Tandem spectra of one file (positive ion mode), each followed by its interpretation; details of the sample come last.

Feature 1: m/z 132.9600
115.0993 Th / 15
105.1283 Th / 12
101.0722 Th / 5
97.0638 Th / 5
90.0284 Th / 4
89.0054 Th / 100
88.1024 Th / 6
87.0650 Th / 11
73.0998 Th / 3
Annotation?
Reads as inorganic or metal-containing ion. This scan alone may not settle the call. Estimated probability 0.78. Observed at 6.0 min.

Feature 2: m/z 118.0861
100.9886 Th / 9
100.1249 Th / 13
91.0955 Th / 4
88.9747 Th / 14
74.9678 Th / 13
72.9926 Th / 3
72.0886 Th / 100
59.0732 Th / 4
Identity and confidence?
Ion formula C5H12NO2+; adduct and structure open. This scan alone may not settle the call. Some main peaks are unassigned, so the spectrum may be mixed. Observed at 6.0 min.

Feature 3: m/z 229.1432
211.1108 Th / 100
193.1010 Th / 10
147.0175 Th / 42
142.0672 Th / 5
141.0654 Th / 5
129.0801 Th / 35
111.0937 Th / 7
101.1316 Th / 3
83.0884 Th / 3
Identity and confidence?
Ion formula C12H21O4+; adduct and structure open. This scan alone may not settle the call. Some main peaks are unassigned, so the spectrum may be mixed. Observed at 6.0 min.

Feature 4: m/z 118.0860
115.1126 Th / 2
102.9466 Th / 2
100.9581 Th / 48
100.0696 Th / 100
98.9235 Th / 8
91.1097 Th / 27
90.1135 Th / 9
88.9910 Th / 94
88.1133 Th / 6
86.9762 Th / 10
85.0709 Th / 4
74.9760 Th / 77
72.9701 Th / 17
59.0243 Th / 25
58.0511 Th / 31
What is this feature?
Ion formula probably C5H12NO2+. Some main peaks are unassigned, so the spectrum may be mixed. Observed at 6.0 min.

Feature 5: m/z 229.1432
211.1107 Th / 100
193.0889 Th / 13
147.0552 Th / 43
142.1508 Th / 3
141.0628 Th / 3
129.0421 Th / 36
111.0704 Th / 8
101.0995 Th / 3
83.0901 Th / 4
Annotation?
Ion formula C12H21O4+; adduct and structure open. This scan alone may not settle the call. Some main peaks are unassigned, so the spectrum may be mixed. Observed at 6.0 min.

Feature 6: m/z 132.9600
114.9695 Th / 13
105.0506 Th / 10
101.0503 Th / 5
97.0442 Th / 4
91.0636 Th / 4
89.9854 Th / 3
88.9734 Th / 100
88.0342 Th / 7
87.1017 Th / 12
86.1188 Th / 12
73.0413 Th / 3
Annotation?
Reads as inorganic or metal-containing ion. This scan alone may not settle the call. Estimated probability 0.78. Observed at 6.0 min.

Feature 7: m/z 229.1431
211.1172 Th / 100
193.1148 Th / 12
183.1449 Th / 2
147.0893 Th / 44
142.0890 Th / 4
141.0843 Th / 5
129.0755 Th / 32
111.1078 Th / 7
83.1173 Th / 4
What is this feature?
Ion formula C12H21O4+; adduct and structure open. This scan alone may not settle the call. Some main peaks are unassigned, so the spectrum may be mixed. Observed at 6.0 min.

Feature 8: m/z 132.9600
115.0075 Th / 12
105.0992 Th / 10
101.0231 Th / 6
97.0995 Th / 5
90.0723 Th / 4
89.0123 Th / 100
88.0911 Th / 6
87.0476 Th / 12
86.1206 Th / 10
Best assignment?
Reads as inorganic or metal-containing ion. This scan alone may not settle the call. Estimated probability 0.78. Observed at 6.0 min.

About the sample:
Sample origin: Homo sapiens
Instrument: LTQ Orbitrap Velos (Thermo Scientific)
Sample: material: maternal plasma
Project: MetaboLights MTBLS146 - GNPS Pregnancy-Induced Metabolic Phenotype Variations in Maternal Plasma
